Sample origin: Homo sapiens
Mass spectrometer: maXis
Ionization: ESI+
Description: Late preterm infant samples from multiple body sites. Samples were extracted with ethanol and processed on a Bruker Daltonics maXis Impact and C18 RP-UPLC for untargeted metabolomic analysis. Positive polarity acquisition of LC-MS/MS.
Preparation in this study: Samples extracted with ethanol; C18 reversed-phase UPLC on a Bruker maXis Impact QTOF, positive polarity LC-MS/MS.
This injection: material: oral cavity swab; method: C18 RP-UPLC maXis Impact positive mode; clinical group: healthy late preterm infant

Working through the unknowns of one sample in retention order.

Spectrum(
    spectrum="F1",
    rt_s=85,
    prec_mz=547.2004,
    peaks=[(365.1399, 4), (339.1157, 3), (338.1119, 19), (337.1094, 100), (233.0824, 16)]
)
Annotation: Tentative formulas, best first: C32H32KN2O4+, score 0.18.

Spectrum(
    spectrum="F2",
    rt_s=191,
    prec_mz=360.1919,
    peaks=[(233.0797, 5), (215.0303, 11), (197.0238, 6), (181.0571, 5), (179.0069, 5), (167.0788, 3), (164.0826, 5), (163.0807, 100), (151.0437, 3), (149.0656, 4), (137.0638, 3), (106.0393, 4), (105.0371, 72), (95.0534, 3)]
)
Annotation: Tentative composition C19H26N3O4+. This ion alone may not settle the call. Much of the strong signal is not assigned to this ion.

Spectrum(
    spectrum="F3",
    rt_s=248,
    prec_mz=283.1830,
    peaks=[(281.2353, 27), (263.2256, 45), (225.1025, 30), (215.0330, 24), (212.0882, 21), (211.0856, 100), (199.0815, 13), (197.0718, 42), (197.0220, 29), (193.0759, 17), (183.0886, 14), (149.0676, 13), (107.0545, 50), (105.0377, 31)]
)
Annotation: Probably not a sample metabolite as such: calcium adduct ion, CaC14H29NO2+.

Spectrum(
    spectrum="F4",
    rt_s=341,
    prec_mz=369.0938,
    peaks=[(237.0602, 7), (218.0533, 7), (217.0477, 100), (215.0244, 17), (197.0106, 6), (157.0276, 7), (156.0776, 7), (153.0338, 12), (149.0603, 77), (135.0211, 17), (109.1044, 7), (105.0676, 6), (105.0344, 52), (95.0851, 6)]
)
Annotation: Tentative formulas, best first: C15H17N2O9+, score 0.54; C12H21N2O9S+, score 0.08. The first would be C15H16N2O9 as [M+H]+. Under C15H17N2O9+: assigned ions: 237.0602 C8H13O8+, 149.0603 C9H9O2+, 105.0676 C3H9N2O2+, 105.0344 C7H5O+, 95.0851 C7H11+.

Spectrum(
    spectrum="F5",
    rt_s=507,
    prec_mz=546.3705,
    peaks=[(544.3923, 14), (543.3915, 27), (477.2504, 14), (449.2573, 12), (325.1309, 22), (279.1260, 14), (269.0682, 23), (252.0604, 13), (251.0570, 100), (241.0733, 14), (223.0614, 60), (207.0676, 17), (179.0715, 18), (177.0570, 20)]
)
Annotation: Tentative composition C28H52NO9+. A better scan would help confirm this.
Annotated peaks: 179.0715: C10H11O3+ | 223.0614: C11H11O5+ | 251.0570: C12H11O6+ | 269.0682: C12H13O7+

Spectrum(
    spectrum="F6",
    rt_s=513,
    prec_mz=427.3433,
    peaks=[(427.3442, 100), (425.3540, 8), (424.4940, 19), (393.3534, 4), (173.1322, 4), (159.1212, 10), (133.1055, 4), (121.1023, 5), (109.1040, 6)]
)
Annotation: Precursor loses H2S to 393.3534. Fragments with one fitting formula: 121.1023 C9H13+.

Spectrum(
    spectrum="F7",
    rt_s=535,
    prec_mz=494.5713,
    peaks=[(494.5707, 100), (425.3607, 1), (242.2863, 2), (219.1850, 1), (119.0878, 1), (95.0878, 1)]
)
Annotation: Tentative composition C34H72N+. A better scan would help confirm this.

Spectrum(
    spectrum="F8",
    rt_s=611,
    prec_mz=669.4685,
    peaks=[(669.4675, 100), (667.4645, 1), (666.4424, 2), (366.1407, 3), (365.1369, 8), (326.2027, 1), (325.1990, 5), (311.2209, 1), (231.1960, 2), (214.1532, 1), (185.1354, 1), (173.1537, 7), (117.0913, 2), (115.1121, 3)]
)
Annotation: Tentative formulas, best first: C41H65O7+, score 0.09.
